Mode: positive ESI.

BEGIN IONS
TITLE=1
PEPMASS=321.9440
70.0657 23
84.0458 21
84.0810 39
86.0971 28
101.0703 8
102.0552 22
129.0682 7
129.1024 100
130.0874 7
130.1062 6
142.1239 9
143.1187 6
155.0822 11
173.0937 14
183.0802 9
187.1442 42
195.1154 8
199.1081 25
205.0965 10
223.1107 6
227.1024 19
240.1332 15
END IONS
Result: Small ions: 102.0552 C4H8NO2+, 86.0971 C5H12N+, 84.0810 C5H10N+, 70.0657 C4H8N+. Observed at 157 s.

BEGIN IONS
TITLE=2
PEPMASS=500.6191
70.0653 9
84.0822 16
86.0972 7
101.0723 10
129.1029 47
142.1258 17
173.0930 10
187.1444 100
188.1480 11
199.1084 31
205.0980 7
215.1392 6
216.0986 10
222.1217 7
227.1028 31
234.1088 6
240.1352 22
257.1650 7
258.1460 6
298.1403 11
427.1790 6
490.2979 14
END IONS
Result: Small ions: 173.0930 C7H13N2O3+, 129.1029 C6H13N2O+, 86.0972 C5H12N+, 70.0653 C4H8N+. Observed at 160 s.

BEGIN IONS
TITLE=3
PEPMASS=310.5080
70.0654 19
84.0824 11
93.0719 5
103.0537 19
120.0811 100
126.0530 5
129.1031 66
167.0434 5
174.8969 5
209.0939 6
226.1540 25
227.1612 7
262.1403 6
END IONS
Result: Small ions: 70.0654 C4H8N+. Observed at 170 s.

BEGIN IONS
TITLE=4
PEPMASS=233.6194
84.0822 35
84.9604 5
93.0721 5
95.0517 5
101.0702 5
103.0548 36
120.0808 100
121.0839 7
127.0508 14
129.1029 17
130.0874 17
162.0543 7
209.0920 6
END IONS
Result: Unassigned. Observed at 30 s.

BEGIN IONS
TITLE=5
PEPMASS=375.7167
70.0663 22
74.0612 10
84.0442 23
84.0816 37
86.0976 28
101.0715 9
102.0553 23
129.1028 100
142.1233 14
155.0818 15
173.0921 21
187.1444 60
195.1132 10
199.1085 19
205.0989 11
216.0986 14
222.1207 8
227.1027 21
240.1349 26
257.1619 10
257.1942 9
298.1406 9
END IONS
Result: Small ions: 173.0921 C7H13N2O3+, 155.0818 C7H11N2O2+, 142.1233 C8H16NO+, 129.1028 C6H13N2O+, 102.0553 C4H8NO2+, 101.0715 C4H9N2O+, 84.0816 C5H10N+, 84.0442 C4H6NO+. Observed at 158 s.

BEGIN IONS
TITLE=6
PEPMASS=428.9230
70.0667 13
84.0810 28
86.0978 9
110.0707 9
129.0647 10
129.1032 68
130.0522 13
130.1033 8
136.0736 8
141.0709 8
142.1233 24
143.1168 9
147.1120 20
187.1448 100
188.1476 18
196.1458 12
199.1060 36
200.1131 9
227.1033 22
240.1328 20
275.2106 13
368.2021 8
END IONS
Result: Small ions: 142.1233 C8H16NO+, 141.0709 C11H9+, 129.1032 C6H13N2O+, 84.0810 C5H10N+. Observed at 157 s.

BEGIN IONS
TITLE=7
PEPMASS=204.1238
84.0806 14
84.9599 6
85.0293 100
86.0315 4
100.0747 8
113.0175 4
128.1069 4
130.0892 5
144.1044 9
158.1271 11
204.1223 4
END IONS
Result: Composition C9H18NO4+; not identified further. A better scan would help confirm this. Estimated probability 0.94. Observed at 19 s.
Fragment ions: m/z 204.1223 precursor | m/z 85.0293 C4H5O2+ | m/z 84.0806 C5H10N+

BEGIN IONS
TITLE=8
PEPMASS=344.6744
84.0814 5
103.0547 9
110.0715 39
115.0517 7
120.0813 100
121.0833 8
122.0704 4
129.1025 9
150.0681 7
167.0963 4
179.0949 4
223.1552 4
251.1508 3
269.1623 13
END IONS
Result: Small ions: 129.1025 C6H13N2O+, 120.0813 C8H10N+, 110.0715 C5H8N3+, 103.0547 C8H7+. Observed at 174 s.

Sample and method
Organism: Acinonyx jubatus
MS platform: maXis
Treatment: pre-transition diet
Material: feces
Health: healthy
Title: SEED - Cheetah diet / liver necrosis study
